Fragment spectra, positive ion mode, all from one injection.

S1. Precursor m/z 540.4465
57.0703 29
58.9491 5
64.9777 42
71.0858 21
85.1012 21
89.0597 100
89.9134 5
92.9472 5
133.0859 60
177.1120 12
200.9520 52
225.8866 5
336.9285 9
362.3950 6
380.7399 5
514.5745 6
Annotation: [M+NH4]+ of C28H58O8; a weak lead is CCCCCCCCCCCCCCOCCOCCOCCOCCOCCOCCOCCO or something close to it. Class: Organooxygen compounds. Retention 7.9 min.
Structure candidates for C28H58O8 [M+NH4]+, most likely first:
- CCCCCCCCCCCCCCOCCOCCOCCOCCOCCOCCOCCO (0.61)
- none of these (0.39)
Assigned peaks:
- 57.0703 = C4H9+
- 71.0858 = C5H11+
- 85.1012 = C6H13+

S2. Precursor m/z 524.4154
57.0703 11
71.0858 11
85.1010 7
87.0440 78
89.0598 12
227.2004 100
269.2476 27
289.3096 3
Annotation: Tentative composition C27H58NO8+. Retention 7.9 min.
Assigned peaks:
- 57.0703 = C4H9+
- 71.0858 = C5H11+
- 85.1010 = C6H13+
- 87.0440 = C4H7O2+
- 227.2004 = C14H27O2+
- 269.2476 = C17H33O2+

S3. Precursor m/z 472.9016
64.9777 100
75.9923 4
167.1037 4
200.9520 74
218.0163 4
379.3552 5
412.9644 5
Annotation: Likely inorganic or metal-containing ion. Retention 8.0 min.

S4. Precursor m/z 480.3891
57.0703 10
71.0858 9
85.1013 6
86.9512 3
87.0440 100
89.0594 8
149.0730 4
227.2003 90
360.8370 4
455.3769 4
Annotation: Tentative composition C25H54NO7+. Retention 8.0 min.
Structure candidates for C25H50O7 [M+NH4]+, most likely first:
- CCCCCCCCCCCCCCCCCCC(=O)OC(C(O)CO)C(O)C(O)CO (0.12)
- CCCCCCCCCCCCCOCCOCCOCCOCCOCCOC(C)=O (0.04)
- sacrotride A, CCCCCCC(C)CCCCCCCCCOCC(O)COC1C(O)C(O)C(O)C1O (0.04)
- none of these (0.80)
Assigned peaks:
- 57.0703 = C4H9+
- 71.0858 = C5H11+
- 85.1013 = C6H13+
- 87.0440 = C4H7O2+
- 227.2003 = C14H27O2+

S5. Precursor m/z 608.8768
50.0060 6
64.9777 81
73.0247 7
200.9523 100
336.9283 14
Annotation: Likely inorganic or metal-containing ion. Retention 8.1 min.

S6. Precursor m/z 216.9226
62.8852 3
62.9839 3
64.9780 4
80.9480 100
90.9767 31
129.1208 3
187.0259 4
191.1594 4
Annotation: Likely inorganic or metal-containing ion. Retention 8.1 min.

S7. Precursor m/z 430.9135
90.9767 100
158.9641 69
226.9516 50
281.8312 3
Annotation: Likely salt cluster ion: C6H6O12Na7+. Retention 8.2 min.

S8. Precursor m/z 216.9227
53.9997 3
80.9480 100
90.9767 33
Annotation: Likely salt cluster ion: C2O2ClF3Na3+. A better scan would help confirm this. Retention 8.5 min.

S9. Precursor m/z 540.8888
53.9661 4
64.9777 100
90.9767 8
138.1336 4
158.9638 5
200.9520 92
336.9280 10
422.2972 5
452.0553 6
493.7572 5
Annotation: Likely inorganic or metal-containing ion. Retention 8.5 min.

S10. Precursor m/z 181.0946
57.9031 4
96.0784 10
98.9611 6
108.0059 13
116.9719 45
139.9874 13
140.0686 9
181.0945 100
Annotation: Tentative composition C7H14N2NaO2+. Retention 8.5 min.

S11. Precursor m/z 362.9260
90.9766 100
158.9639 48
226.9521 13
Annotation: Likely salt cluster ion: C5H5O10Na6+. Retention 8.6 min.

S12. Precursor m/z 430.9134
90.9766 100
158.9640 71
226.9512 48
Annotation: Likely salt cluster ion: C6H6O12Na7+. Retention 8.6 min.

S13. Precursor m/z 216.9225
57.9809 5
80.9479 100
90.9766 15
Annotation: Likely salt cluster ion: C2H2O4ClNa4+. A better scan would help confirm this. Retention 8.9 min.

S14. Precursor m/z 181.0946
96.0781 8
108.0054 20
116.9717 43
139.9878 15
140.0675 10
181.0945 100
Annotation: Tentative composition C7H14N2NaO2+. Retention 8.9 min.

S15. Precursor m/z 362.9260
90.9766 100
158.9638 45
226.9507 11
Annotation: Likely salt cluster ion: C5H5O10Na6+. Retention 9.0 min.

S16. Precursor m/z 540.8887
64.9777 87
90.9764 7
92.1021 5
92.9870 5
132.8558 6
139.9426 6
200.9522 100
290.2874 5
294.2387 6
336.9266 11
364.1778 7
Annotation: Likely inorganic or metal-containing ion. Retention 9.0 min.

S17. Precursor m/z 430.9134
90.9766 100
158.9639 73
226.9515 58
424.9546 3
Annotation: Likely salt cluster ion: C6H6O12Na7+. Retention 9.0 min.

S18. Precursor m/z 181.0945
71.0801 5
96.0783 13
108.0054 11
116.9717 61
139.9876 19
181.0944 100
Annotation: Tentative composition C7H14N2NaO2+. Retention 9.3 min.

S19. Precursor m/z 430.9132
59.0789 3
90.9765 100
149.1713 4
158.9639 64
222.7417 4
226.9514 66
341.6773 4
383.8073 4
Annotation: Likely salt cluster ion: C6H6O12Na7+. Retention 9.3 min.

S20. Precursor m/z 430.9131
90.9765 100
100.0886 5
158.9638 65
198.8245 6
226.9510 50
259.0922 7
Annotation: Likely salt cluster ion: C6H6O12Na7+. Retention 9.7 min.

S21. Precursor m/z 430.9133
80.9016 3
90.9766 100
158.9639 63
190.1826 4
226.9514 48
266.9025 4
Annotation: Likely salt cluster ion: C6H6O12Na7+. Retention 10.1 min.

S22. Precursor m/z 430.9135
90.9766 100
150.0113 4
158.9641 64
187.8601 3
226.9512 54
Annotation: Likely salt cluster ion: C6H6O12Na7+. Retention 10.5 min.

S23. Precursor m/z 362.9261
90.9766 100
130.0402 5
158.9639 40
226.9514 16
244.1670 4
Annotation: Likely inorganic or metal-containing ion. Retention 10.8 min.

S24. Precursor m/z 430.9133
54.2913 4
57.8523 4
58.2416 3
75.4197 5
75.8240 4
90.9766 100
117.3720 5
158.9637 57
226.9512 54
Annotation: Likely salt cluster ion: C6H6O12Na7+. Retention 10.8 min.

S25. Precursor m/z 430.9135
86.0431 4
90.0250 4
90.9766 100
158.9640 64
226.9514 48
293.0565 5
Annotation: Likely salt cluster ion: C6H6O12Na7+. Retention 11.2 min.

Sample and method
Source given for the study: environmental samples
MS platform: Q Exactive
Study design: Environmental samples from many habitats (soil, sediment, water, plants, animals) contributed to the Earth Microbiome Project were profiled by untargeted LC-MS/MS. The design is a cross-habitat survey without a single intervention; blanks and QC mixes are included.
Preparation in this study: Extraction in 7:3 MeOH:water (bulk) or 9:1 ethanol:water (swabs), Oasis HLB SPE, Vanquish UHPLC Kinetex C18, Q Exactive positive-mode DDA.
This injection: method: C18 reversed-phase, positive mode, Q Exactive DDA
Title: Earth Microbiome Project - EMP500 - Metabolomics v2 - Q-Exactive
